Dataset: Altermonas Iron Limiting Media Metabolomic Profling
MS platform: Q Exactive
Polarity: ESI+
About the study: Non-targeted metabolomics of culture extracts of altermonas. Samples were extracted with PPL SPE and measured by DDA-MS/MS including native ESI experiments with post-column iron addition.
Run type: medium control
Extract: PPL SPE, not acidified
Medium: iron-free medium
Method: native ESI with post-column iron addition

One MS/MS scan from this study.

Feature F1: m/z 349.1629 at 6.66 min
349.162	100	C17H26NaO6+ (precursor)
227.126	41	C10H20NaO4+
308.159	20
80.949	12
89.060	9	C4H9O2+
85.102	9	C6H13+
105.034	8	C7H5O+
229.002	8
230.002	8
163.075	7	C10H11O2+
141.006	5
105.070	5	C8H9+
117.991	4
258.034	4
Call: Best ion formula, uncertain: C17H26NaO6+. (p = 0.58)
